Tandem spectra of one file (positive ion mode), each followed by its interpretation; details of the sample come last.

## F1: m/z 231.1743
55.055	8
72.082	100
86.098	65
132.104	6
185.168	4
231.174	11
Low-mass fragments fit 55.055 C4H7+. Retention time: 3.3 min.

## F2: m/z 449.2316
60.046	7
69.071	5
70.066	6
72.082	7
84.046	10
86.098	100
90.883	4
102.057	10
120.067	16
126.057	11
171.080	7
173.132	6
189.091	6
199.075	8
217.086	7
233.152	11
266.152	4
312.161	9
Low-mass fragments fit 72.082 C4H10N+, 70.066 C4H8N+, 60.046 C2H6NO+. Retention time: 3.5 min.

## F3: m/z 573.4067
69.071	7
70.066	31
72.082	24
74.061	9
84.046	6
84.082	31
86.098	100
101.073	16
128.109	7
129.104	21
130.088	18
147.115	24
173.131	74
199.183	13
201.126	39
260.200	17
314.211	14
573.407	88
Low-mass fragments fit 86.098 C5H12N+, 74.061 C3H8NO+, 72.082 C4H10N+, 70.066 C4H8N+, 69.071 C5H9+. Possible markers: 86.098 (leucine or isoleucine immonium), 70.066 (proline immonium). Retention time: 3.6 min.

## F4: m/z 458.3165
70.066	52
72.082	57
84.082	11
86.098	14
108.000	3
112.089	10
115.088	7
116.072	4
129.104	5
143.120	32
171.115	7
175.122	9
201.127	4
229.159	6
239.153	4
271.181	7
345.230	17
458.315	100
Low-mass fragments fit 86.098 C5H12N+, 72.082 C4H10N+, 70.066 C4H8N+. Possible markers: 86.098 (leucine or isoleucine immonium), 70.066 (proline immonium). Retention time: 3.6 min.

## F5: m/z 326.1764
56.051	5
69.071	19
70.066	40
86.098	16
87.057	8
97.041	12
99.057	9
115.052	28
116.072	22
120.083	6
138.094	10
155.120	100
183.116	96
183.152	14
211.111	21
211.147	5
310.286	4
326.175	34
Best ion formula, uncertain: C20H24NO3+. This scan alone may not settle the call. Retention time: 3.7 min.

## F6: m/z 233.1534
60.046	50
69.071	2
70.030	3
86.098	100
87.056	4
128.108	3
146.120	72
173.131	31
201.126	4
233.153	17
Losses from the precursor: C2H4O2 to 173.131. Retention time: 3.7 min.

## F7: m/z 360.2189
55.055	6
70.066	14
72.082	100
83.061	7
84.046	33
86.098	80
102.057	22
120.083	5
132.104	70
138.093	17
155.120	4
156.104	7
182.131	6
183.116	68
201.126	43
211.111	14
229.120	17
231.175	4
Low-mass fragments fit 83.061 C4H7N2+, 72.082 C4H10N+, 70.066 C4H8N+, 55.055 C4H7+. Retention time: 3.7 min.

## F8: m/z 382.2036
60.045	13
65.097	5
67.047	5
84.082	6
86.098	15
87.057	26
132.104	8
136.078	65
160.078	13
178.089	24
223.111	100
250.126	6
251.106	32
Low-mass fragments fit 87.057 C3H7N2O+, 84.082 C5H10N+, 60.045 C2H6NO+. Retention time: 3.8 min.

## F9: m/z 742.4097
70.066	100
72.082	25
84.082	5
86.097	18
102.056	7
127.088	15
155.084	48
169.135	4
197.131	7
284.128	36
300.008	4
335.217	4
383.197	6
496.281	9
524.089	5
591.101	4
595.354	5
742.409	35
Low-mass fragments fit 86.097 C5H12N+, 72.082 C4H10N+, 70.066 C4H8N+. Possible markers: 86.097 (leucine or isoleucine immonium), 70.066 (proline immonium). Retention time: 3.9 min.

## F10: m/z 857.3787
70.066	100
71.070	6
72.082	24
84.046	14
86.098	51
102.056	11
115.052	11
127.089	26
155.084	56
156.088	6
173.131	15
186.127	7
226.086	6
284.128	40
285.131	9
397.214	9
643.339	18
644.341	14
Low-mass fragments fit 72.082 C4H10N+, 70.066 C4H8N+. Possible markers: 70.066 (proline immonium). Retention time: 3.9 min.

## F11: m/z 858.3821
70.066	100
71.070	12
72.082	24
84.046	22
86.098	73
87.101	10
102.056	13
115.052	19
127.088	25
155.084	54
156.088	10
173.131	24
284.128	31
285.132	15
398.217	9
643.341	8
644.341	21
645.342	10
Low-mass fragments fit 84.046 C4H6NO+, 72.082 C4H10N+, 70.066 C4H8N+. Possible markers: 84.046 (glutamate or glutamine fragment), 70.066 (proline immonium). Retention time: 3.9 min.

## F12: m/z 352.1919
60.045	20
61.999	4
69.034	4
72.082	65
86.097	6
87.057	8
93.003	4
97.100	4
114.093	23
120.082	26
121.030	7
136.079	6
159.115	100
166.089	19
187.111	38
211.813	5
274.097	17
Low-mass fragments fit 86.097 C5H12N+, 72.082 C4H10N+, 60.045 C2H6NO+. Retention time: 4.0 min.

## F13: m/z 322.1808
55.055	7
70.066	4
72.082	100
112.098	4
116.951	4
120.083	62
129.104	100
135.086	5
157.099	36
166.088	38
Low-mass fragments fit 72.082 C4H10N+, 55.055 C4H7+. Retention time: 4.0 min.

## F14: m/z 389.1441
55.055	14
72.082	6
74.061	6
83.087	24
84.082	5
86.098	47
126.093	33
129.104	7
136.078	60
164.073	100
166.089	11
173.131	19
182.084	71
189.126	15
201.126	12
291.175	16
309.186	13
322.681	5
Candidate ion formulas, none certain: C22H21N4OS+ (68% of fragment height). Losses from the precursor: SO3 to 309.186. Low-mass fragments fit 86.098 C5H12N+, 84.082 C5H10N+, 72.082 C4H10N+, 55.055 C4H7+. Possible markers: 86.098 (leucine or isoleucine immonium). Retention time: 4.0 min.

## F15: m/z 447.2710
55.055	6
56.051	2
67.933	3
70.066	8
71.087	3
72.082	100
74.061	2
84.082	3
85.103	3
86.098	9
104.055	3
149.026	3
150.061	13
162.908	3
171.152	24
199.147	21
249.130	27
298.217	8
Low-mass fragments fit 86.098 C5H12N+, 72.082 C4H10N+, 70.066 C4H8N+, 55.055 C4H7+. Retention time: 4.0 min.

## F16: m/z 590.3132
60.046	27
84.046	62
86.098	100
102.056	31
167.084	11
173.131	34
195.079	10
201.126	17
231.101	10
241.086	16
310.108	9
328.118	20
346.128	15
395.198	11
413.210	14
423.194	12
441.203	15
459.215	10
Low-mass fragments fit 60.046 C2H6NO+. Retention time: 4.1 min.

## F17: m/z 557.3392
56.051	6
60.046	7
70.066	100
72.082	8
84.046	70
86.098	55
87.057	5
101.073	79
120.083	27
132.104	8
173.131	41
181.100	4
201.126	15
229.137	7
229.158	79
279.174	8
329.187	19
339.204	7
Low-mass fragments fit 70.066 C4H8N+, 60.046 C2H6NO+, 56.051 C3H6N+. Possible markers: 70.066 (proline immonium). Retention time: 4.1 min.

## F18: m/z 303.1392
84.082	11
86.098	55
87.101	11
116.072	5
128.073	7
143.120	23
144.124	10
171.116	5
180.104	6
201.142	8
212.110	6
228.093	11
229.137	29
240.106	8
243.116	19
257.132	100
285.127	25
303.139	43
Losses from the precursor: H2O to 285.127, CH2O2 to 257.132, C2H2O3 to 229.137. Low-mass fragments fit 84.082 C5H10N+. Retention time: 4.1 min.

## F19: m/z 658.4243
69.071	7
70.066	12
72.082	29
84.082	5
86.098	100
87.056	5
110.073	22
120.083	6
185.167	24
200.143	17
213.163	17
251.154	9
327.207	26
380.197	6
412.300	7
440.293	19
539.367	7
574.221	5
Low-mass fragments fit 87.056 C3H7N2O+, 86.098 C5H12N+, 72.082 C4H10N+, 70.066 C4H8N+, 69.071 C5H9+. Possible markers: 86.098 (leucine or isoleucine immonium). Retention time: 4.2 min.

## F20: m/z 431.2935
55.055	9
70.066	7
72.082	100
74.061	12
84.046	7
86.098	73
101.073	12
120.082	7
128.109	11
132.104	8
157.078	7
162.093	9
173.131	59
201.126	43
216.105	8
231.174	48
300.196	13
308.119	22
Low-mass fragments fit 84.046 C4H6NO+, 74.061 C3H8NO+, 72.082 C4H10N+, 70.066 C4H8N+, 55.055 C4H7+. Retention time: 4.2 min.

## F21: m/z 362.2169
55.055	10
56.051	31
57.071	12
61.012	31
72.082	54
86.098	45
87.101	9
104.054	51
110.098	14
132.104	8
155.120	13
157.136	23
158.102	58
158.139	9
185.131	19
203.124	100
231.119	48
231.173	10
Low-mass fragments fit 86.098 C5H12N+, 72.082 C4H10N+, 57.071 C4H9+, 56.051 C3H6N+, 55.055 C4H7+. Possible markers: 86.098 (leucine or isoleucine immonium). Retention time: 4.2 min.

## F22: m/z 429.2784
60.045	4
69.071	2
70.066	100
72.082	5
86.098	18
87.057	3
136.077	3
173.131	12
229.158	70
Candidate ion formulas, none certain: C22H41N2O4S+ (78% of fragment height). Low-mass fragments fit 72.082 C4H10N+, 70.066 C4H8N+. Possible markers: 70.066 (proline immonium). Retention time: 4.2 min.

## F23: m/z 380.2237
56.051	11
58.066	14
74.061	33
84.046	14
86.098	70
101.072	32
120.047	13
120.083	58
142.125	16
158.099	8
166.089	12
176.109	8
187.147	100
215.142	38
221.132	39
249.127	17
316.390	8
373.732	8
Low-mass fragments fit 86.098 C5H12N+, 74.061 C3H8NO+, 58.066 C3H8N+, 56.051 C3H6N+. Possible markers: 86.098 (leucine or isoleucine immonium). Retention time: 4.3 min.

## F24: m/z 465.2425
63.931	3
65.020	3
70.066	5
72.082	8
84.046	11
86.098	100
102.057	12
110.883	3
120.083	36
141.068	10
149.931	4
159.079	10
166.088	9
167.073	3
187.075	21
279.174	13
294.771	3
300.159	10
Low-mass fragments fit 84.046 C4H6NO+, 72.082 C4H10N+, 70.066 C4H8N+. Retention time: 4.3 min.

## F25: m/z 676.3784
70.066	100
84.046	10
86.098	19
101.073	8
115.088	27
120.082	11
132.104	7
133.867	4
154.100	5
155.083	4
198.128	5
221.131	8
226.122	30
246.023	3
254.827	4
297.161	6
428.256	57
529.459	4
Low-mass fragments fit 86.098 C5H12N+, 70.066 C4H8N+. Possible markers: 86.098 (leucine or isoleucine immonium), 70.066 (proline immonium). Retention time: 4.3 min.

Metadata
Organism or sample type: Mus musculus
MS platform: Q Exactive
Dataset: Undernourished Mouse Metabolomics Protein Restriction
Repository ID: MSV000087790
